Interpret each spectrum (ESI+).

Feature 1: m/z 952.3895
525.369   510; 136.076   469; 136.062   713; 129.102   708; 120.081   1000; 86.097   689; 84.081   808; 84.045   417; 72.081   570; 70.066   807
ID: Fragments with one fitting formula: 136.076 C8H10NO+, 86.097 C5H12N+, 84.081 C5H10N+, 84.045 C4H6NO+, 72.081 C4H10N+, 70.066 C4H8N+. Formula: undetermined. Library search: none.

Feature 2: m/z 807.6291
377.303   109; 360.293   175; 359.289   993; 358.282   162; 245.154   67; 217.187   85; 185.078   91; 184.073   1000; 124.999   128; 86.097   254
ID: Fragments with one fitting formula: 86.097 C5H12N+. Formula: undetermined. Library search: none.

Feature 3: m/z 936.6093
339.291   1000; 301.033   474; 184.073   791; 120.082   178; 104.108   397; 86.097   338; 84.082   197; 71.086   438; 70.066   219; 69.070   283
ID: Fragments with one fitting formula: 104.108 C5H14NO+, 86.097 C5H12N+, 71.086 C5H11+, 70.066 C4H8N+, 69.070 C5H9+. Formula: undetermined. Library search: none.

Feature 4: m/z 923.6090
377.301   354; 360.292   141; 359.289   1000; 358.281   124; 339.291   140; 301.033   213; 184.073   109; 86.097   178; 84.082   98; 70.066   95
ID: Fragments with one fitting formula: 86.097 C5H12N+, 70.066 C4H8N+. Formula: undetermined. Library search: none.

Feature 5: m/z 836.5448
184.073   1000 (C5H15NO4P+); 105.070   486 (C8H9+); 95.086   697 (C7H11+); 93.070   516 (C7H9+); 91.054   849 (C7H7+); 86.097   692 (C5H12N+); 81.070   770 (C6H9+); 79.055   726 (C6H7+); 71.086   675 (C5H11+); 67.055   576 (C5H7+)
ID: Ion C46H79NO10P+, likely [M+H]+ of C46H78NO10P; structure open. Likely class: Glycerophospholipids. (p = 0.88).

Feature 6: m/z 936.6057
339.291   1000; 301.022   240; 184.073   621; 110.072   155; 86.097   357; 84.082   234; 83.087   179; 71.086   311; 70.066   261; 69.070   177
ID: Fragments with one fitting formula: 86.097 C5H12N+, 71.086 C5H11+, 70.066 C4H8N+, 69.070 C5H9+. Formula: undetermined. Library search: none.

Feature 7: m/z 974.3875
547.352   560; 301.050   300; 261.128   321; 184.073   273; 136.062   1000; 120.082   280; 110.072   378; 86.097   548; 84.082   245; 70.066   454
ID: Fragments with one fitting formula: 136.062 C5H6N5+, 86.097 C5H12N+, 70.066 C4H8N+. Formula: undetermined. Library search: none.

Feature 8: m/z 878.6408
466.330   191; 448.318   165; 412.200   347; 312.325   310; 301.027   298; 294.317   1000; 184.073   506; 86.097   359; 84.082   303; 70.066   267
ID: Fragments with one fitting formula: 86.097 C5H12N+, 70.066 C4H8N+. Formula: undetermined. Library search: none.

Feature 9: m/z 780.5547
301.050   64; 301.010   36; 185.077   34; 184.073   1000; 146.981   114 (C2H5NaO4P+); 125.000   132; 86.097   278 (C5H12N+); 84.082   52 (C5H10N+); 81.070   36; 70.066   62 (C4H8N+)
ID: Tentative composition C42H80NNaO8P+. Likely class: Glycerophospholipids. Another ion of the same compound would help confirm this. (p = 0.87).

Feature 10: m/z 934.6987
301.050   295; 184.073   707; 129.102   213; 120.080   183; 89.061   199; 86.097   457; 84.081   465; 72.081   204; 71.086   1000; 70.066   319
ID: Fragments with one fitting formula: 86.097 C5H12N+, 84.081 C5H10N+, 72.081 C4H10N+, 71.086 C5H11+, 70.066 C4H8N+. Formula: undetermined. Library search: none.

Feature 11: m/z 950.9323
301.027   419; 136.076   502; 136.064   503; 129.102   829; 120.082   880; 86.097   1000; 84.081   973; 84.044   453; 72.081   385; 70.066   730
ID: Fragments with one fitting formula: 136.076 C8H10NO+, 86.097 C5H12N+, 84.081 C5H10N+, 84.044 C4H6NO+, 72.081 C4H10N+, 70.066 C4H8N+. Formula: undetermined. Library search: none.

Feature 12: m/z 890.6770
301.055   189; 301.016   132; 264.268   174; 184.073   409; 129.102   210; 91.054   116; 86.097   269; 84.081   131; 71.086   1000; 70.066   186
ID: Fragments with one fitting formula: 91.054 C7H7+, 86.097 C5H12N+, 84.081 C5H10N+, 71.086 C5H11+, 70.066 C4H8N+. Formula: undetermined. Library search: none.

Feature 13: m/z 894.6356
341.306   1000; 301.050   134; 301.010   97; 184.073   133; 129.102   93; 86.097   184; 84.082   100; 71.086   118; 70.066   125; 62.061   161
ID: Fragments with one fitting formula: 86.097 C5H12N+, 71.086 C5H11+, 70.066 C4H8N+, 62.061 C2H8NO+. Formula: undetermined. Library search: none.

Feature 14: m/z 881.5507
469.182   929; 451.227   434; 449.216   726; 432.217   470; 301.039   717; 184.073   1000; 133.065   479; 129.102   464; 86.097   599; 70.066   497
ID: Fragments with one fitting formula: 86.097 C5H12N+, 70.066 C4H8N+. Formula: undetermined. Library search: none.

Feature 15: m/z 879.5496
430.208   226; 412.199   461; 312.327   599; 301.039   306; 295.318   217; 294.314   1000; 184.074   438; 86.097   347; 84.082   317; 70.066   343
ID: Fragments with one fitting formula: 86.097 C5H12N+, 70.066 C4H8N+. Formula: undetermined. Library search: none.

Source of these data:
Study organism: Rattus norvegicus
Mass spectrometer: Thermo Q Exactive HF-X Orbitrap
Method: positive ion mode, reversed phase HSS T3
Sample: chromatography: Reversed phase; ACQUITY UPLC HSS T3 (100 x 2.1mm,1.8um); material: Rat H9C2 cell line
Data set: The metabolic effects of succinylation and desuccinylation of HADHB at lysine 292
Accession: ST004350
